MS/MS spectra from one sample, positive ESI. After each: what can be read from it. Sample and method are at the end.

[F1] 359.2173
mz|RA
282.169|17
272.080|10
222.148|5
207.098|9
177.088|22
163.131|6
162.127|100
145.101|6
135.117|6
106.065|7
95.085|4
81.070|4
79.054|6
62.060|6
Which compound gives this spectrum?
Best ion formula, uncertain: C17H31N2O6+. A better scan would help confirm this. Retention time: 305 s.
Assigned peaks: m/z 282.169 C15H24NO4+ (C2H7NO2 lost) | m/z 222.148 C13H20NO2+ (C4H11NO4 lost) | m/z 162.127 C11H16N+ (C6H15NO6 lost) | m/z 145.101 C11H13+ | m/z 135.117 C10H15+ | m/z 106.065 C7H8N+ | m/z 95.085 C7H11+ | m/z 79.054 C6H7+ | m/z 62.060 C2H8NO+

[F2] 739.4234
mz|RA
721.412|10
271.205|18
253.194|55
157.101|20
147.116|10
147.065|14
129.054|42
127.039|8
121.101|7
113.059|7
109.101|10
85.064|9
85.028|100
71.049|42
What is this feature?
Tentatively CC1OC(OC2C(OC3CCC4(C)C(=CCC5C4CCC4(C)C5CC5OC6(CCC(CO)CO6)C(C)C54)C3)OC(CO)C(O)C2O)C(O)C(O)C1O or a related isomer (C39H62O13, [M+H]+). Class: Steroids and steroid derivatives. Retention time: 303 s.
Assigned peaks: m/z 721.412 C39H61O12+ (H2O lost) | m/z 271.205 C19H27O+ | m/z 253.194 C19H25+ | m/z 157.101 C12H13+ | m/z 147.116 C11H15+ | m/z 147.065 C6H11O4+ | m/z 129.054 C6H9O3+ | m/z 127.039 C6H7O3+ | m/z 113.059 C6H9O2+ | m/z 109.101 C8H13+ | m/z 85.064 C5H9O+ | m/z 85.028 C4H5O2+ | m/z 71.049 C4H7O+

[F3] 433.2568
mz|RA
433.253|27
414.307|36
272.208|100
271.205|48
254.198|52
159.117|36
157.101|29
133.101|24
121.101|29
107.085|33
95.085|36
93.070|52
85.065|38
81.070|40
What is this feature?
Best ion formula, uncertain: C25H37O6+. Retention time: 308 s.
Assigned peaks: m/z 433.253 C25H37O6+ (precursor) | m/z 271.205 C19H27O+ (C6H10O5 lost) | m/z 159.117 C12H15+ | m/z 157.101 C12H13+ | m/z 133.101 C10H13+ | m/z 107.085 C8H11+ | m/z 95.085 C7H11+ | m/z 93.070 C7H9+ | m/z 85.065 C5H9O+ | m/z 81.070 C6H9+

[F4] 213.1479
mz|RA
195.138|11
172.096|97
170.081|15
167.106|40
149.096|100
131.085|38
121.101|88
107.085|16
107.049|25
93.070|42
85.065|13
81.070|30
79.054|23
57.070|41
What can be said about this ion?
A weak lead: FA 10:2;O ethyl ester, C12H20O3, [M+H]+. Retention time: 301 s.
Assigned peaks: m/z 195.138 C12H19O2+ (H2O lost) | m/z 167.106 C10H15O2+ (C2H6O lost) | m/z 149.096 C10H13O+ (C2H8O2 lost) | m/z 131.085 C10H11+ (C2H10O3 lost) | m/z 107.085 C8H11+ (C4H10O3 lost) | m/z 107.049 C7H7O+ (C5H14O2 lost) | m/z 93.070 C7H9+ (C5H12O3 lost) | m/z 85.065 C5H9O+ (C7H12O2 lost) | m/z 81.070 C6H9+ (C6H12O3 lost) | m/z 79.054 C6H7+ (C6H14O3 lost) | m/z 57.070 C4H9+ (C8H12O3 lost)

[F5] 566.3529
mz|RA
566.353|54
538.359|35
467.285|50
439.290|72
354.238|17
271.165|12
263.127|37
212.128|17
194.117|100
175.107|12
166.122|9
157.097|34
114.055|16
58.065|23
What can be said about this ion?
Tentatively CCC1OC(=O)CCNC(=O)C(C)N(C)C(=O)C(C(C)C)N(C)C(=O)C(C(C)CC)NC(=O)C2CCCN2C1=O or a related isomer (C28H47N5O7, [M+H]+). Class: Peptidomimetics. Retention time: 297 s.
Assigned peaks: m/z 566.353 C28H48N5O7+ (precursor) | m/z 538.359 C27H48N5O6+ (CO lost) | m/z 467.285 C23H39N4O6+ (C5H9NO lost) | m/z 439.290 C22H39N4O5+ (C6H9NO2 lost) | m/z 354.238 C18H32N3O4+ | m/z 271.165 C13H23N2O4+ | m/z 263.127 C15H19O4+ | m/z 212.128 C11H18NO3+ | m/z 194.117 C11H16NO2+ | m/z 175.107 C7H15N2O3+ | m/z 166.122 C10H16NO+ | m/z 157.097 C7H13N2O2+ | m/z 114.055 C5H8NO2+ | m/z 58.065 C3H8N+

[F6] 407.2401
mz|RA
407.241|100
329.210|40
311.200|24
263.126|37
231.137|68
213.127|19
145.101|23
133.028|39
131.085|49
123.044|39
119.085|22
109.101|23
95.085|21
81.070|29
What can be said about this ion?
Ion C23H35O6+, likely [M+H]+ of C23H34O6; structure open. A better scan would help confirm this. Retention time: 300 s.
Assigned peaks: m/z 407.241 C23H35O6+ (precursor) | m/z 329.210 C21H29O3+ (C2H6O3 lost) | m/z 311.200 C21H27O2+ (C2H8O4 lost) | m/z 263.126 C15H19O4+ (C8H16O2 lost) | m/z 231.137 C15H19O2+ (C8H16O4 lost) | m/z 213.127 C15H17O+ (C8H18O5 lost) | m/z 145.101 C11H13+ | m/z 133.028 C8H5O2+ | m/z 131.085 C10H11+ | m/z 123.044 C7H7O2+ | m/z 119.085 C9H11+ | m/z 109.101 C8H13+ | m/z 95.085 C7H11+ | m/z 81.070 C6H9+

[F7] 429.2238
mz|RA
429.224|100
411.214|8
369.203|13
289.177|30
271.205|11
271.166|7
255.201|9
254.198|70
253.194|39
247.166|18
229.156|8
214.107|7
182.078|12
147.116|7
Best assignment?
Best ion formula, uncertain: C23H34NaO6+. Retention time: 299 s.
Assigned peaks: m/z 429.224 C23H34NaO6+ (precursor) | m/z 411.214 C23H32NaO5+ (H2O lost) | m/z 369.203 C21H30NaO4+ (C2H4O2 lost) | m/z 289.177 C16H26NaO3+ (C7H8O3 lost) | m/z 271.205 C19H27O+ (C4H7NaO5 lost) | m/z 271.166 C16H24NaO2+ (C7H10O4 lost) | m/z 253.194 C19H25+ (C4H9NaO6 lost) | m/z 247.166 C14H24NaO2+ (C9H10O4 lost) | m/z 229.156 C14H22NaO+ | m/z 147.116 C11H15+

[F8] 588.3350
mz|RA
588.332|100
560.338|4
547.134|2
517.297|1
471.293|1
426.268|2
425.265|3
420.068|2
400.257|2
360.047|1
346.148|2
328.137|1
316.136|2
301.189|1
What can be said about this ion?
Ion C28H47N5NaO7+, likely [M+Na]+ of C28H47N5O7; structure open. Class: Peptidomimetics. Retention time: 294 s.
Assigned peaks: m/z 588.332 C28H47N5NaO7+ (precursor) | m/z 517.297 C25H42N4NaO6+ (C3H5NO lost) | m/z 471.293 C24H40N4NaO4+ (C4H7NO3 lost) | m/z 426.268 C18H37N5NaO5+ (C10H10O2 lost) | m/z 346.148 C14H21N5NaO4+ | m/z 301.189 C16H23N5O+•

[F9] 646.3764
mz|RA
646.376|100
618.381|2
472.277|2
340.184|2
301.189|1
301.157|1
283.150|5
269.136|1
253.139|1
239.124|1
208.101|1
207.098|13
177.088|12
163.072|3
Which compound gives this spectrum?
Best ion formula, uncertain: C31H53N5NaO8+. A better scan would help confirm this. Retention time: 303 s.
Assigned peaks: m/z 646.376 C31H53N5NaO8+ (precursor) | m/z 618.381 C30H53N5NaO7+ (CO lost) | m/z 472.277 C24H39N3NaO5+ (C7H14N2O3 lost) | m/z 340.184 C14H27N3NaO5+ | m/z 301.189 C18H25N2O2+ | m/z 301.157 C22H21O+ | m/z 283.150 C13H24NaO5+ | m/z 253.139 C9H21N2O6+ | m/z 239.124 C11H20NaO4+ | m/z 207.098 C10H16NaO3+ | m/z 177.088 C9H14NaO2+ | m/z 163.072 C8H12NaO2+

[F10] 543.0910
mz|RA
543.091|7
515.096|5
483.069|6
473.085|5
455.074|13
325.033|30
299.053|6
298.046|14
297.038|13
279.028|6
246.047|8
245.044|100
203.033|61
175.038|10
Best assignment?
Ion C29H19O11+, likely [M+H]+ of C29H18O11; structure open. Retention time: 306 s.
Assigned peaks: m/z 543.091 C29H19O11+ (precursor) | m/z 515.096 C28H19O10+ (CO lost) | m/z 483.069 C27H15O9+ (C2H4O2 lost) | m/z 473.085 C26H17O9+ (C3H2O2 lost) | m/z 455.074 C26H15O8+ (C3H4O3 lost) | m/z 325.033 C17H9O7+ | m/z 299.053 C16H11O6+ | m/z 298.046 C16H10O6+• | m/z 297.038 C16H9O6+ | m/z 245.044 C13H9O5+ | m/z 203.033 C11H7O4+ | m/z 175.038 C10H7O3+

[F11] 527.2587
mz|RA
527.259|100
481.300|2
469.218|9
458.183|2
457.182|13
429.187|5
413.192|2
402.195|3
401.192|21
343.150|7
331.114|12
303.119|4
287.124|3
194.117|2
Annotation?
Best ion formula, uncertain: C28H40NaO8+. Retention time: 292 s.
Assigned peaks: m/z 527.259 C28H40NaO8+ (precursor) | m/z 469.218 C25H34NaO7+ (C3H6O lost) | m/z 457.182 C23H30NaO8+ (C5H10 lost) | m/z 429.187 C22H30NaO7+ (C6H10O lost) | m/z 413.192 C22H30NaO6+ (C6H10O2 lost) | m/z 401.192 C21H30NaO6+ (C7H10O2 lost) | m/z 343.150 C18H24NaO5+ (C10H16O3 lost) | m/z 331.114 C16H20NaO6+ (C12H20O2 lost) | m/z 303.119 C15H20NaO5+ | m/z 287.124 C15H20NaO4+

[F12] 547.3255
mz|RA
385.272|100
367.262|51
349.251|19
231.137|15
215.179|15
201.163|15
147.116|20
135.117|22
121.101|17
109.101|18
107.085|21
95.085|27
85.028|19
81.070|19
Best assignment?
Ion C31H47O8+, likely [M+H]+ of C31H46O8; structure open. Retention time: 295 s.
Assigned peaks: m/z 385.272 C25H37O3+ (C6H10O5 lost) | m/z 367.262 C25H35O2+ (C6H12O6 lost) | m/z 349.251 C25H33O+ (C6H14O7 lost) | m/z 231.137 C15H19O2+ | m/z 215.179 C16H23+ | m/z 201.163 C15H21+ | m/z 147.116 C11H15+ | m/z 135.117 C10H15+ | m/z 109.101 C8H13+ | m/z 107.085 C8H11+ | m/z 95.085 C7H11+ | m/z 85.028 C4H5O2+ | m/z 81.070 C6H9+

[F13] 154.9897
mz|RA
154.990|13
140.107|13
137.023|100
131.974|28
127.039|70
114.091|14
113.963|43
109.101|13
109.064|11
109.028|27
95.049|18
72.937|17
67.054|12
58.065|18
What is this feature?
Reads as iron adduct ion (FeC4H7N2O+). A better scan would help confirm this. Retention time: 304 s.

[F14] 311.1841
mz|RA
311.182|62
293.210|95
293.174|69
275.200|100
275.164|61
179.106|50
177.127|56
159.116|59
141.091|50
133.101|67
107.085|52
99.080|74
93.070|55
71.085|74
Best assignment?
Precursor loses H2O to 293.174, 2 H2O to 275.164. Small ions: 159.116 C12H15+, 141.091 C8H13O2+, 133.101 C10H13+, 107.085 C8H11+, 99.080 C6H11O+, 93.070 C7H9+, 71.085 C5H11+. Formula: undetermined. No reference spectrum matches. Retention time: 292 s.

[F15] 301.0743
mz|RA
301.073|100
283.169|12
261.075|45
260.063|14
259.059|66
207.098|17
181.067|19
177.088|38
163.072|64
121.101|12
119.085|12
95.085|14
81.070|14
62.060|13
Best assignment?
Best ion formula, uncertain: C18H15NaOP+. Another ion of the same compound would help confirm this. Some main peaks are unassigned, so the spectrum may be mixed. Retention time: 300 s.

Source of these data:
Source: Alternaria
MS platform: Q Exactive
Study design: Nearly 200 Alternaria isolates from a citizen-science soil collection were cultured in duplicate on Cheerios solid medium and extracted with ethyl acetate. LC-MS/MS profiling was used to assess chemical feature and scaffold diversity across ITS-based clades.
Material: fungal culture extract
Time: 3 weeks
Extract: ethyl acetate
Method: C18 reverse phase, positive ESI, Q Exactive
Title: Chemical and Genetic Fungal Diversity
Keywords: LCMS, ALTERNARIA
